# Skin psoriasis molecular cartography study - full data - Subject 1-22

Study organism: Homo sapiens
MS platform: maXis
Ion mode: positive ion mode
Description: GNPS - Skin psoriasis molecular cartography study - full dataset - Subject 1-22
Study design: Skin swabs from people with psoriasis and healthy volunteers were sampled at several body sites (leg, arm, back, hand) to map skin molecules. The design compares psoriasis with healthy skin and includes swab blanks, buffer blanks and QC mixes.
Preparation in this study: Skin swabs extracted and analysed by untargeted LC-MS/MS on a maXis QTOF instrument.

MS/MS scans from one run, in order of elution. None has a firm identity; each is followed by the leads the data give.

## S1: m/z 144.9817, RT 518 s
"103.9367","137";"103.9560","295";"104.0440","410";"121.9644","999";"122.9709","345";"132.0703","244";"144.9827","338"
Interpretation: Ion formula probably C2H7ClO3P+. A better scan would help confirm this. Much of the strong signal is not assigned to this ion.

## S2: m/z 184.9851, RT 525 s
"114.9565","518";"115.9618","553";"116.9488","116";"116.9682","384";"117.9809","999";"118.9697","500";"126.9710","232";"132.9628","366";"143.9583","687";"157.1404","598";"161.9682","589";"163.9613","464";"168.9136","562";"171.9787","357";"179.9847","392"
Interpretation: Reads as inorganic or metal-containing ion. A better scan would help confirm this. (p = 0.78)

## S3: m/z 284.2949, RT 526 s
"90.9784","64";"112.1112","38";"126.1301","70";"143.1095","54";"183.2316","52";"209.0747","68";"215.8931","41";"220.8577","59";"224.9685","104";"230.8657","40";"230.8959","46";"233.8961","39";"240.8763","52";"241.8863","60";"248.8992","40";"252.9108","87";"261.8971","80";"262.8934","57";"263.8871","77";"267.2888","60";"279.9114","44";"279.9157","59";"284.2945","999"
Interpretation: Ion formula probably C18H38NO+.

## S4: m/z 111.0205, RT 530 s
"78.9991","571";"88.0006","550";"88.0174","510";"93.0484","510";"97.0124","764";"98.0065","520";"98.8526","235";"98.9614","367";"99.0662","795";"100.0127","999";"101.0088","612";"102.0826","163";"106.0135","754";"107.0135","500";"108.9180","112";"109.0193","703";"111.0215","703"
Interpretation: Ion formula probably C2H8O3P+. A better scan would help confirm this. Much of the strong signal is not assigned to this ion.

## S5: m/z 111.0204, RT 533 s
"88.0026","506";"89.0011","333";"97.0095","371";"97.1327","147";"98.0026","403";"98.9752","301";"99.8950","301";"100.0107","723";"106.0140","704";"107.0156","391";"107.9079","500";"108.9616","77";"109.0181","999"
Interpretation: Ion formula probably C2H8O3P+. A better scan would help confirm this. Much of the strong signal is not assigned to this ion.

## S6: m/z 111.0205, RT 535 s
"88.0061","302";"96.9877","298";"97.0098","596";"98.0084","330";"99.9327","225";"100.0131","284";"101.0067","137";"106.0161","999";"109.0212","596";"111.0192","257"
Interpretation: Ion formula probably C2H8O3P+. A better scan would help confirm this. Much of the strong signal is not assigned to this ion.

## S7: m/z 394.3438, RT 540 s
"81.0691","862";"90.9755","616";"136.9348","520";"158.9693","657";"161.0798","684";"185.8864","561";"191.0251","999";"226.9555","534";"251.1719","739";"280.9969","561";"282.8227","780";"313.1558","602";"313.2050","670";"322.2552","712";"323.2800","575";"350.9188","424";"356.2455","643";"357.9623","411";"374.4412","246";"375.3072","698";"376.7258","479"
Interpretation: Ion formula probably C28H44N+. A better scan would help confirm this. Much of the strong signal is not assigned to this ion.

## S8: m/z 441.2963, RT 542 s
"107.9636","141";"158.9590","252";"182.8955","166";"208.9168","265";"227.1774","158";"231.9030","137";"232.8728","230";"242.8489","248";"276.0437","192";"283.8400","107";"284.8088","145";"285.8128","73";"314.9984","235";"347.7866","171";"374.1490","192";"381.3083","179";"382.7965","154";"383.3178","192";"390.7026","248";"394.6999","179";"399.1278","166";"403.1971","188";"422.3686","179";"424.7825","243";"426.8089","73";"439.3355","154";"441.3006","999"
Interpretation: Ion formula probably C26H42NaO4+. This ion alone may not settle the call. Much of the strong signal is not assigned to this ion.

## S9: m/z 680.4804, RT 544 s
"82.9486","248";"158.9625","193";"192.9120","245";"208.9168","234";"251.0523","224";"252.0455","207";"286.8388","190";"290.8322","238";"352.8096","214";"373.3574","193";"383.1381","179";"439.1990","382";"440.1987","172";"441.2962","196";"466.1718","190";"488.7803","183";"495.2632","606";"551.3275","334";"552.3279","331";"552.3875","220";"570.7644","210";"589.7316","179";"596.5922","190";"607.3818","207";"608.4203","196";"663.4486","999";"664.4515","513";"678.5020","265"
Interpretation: Ion formula probably C42H67NO4P+. Much of the strong signal is not assigned to this ion.

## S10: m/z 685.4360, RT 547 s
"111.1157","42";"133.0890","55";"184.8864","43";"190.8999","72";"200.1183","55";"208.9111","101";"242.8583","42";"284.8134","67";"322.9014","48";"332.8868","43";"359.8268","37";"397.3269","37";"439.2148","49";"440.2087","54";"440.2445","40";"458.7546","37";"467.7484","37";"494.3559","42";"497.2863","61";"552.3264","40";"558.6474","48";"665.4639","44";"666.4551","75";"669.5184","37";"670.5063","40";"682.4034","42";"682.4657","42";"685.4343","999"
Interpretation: Composition C42H63NaO4P+; not identified further. This ion alone may not settle the call.

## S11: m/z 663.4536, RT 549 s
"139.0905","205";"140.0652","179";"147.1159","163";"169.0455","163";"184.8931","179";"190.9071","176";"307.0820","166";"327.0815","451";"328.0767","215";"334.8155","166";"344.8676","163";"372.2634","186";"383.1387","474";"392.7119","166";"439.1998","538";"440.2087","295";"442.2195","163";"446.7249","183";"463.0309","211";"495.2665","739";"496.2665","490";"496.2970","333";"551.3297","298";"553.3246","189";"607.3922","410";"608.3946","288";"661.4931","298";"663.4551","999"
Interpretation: Ion C42H64O4P+, likely [M+H]+ of C42H63O4P; structure open.

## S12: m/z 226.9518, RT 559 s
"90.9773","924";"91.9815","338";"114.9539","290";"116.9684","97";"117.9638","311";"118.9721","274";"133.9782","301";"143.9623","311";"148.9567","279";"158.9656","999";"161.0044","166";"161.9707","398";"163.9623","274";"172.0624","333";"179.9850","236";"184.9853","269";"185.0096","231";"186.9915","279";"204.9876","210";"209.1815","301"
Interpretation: Reads as inorganic or metal-containing ion. A better scan would help confirm this. (p = 0.77)

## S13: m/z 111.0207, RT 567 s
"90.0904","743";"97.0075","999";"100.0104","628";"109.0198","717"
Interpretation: Ion formula probably C2H8O3P+. Much of the strong signal is not assigned to this ion.

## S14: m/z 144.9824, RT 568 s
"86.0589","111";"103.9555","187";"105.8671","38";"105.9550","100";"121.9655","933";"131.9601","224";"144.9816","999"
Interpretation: Reads as iron adduct ion (FeC3H7NO2+). (p = 0.95)

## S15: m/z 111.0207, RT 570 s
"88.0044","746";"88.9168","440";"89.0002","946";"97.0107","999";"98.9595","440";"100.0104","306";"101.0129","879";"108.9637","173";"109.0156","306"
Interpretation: Ion formula probably C2H8O3P+. A better scan would help confirm this. Much of the strong signal is not assigned to this ion.

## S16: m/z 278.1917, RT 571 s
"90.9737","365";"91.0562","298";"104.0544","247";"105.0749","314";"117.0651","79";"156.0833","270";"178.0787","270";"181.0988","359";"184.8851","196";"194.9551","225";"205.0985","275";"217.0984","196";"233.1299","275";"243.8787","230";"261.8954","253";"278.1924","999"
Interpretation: Composition C20H24N+; not identified further. A better scan would help confirm this. Much of the strong signal is not assigned to this ion.

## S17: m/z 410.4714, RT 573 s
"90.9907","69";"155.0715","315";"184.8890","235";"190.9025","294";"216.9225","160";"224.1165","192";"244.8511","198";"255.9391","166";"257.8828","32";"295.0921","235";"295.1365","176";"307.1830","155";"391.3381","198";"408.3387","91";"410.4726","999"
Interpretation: Ion formula probably C28H60N+. Much of the strong signal is not assigned to this ion.

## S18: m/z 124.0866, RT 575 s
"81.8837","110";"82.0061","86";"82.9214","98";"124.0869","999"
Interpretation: Ion C6H10N3+, likely [M+H]+ of C6H9N3; structure open.

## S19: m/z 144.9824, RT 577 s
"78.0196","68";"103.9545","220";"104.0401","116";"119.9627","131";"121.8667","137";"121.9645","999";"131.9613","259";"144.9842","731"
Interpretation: Reads as iron adduct ion (FeC3H7NO2+). (p = 0.95)
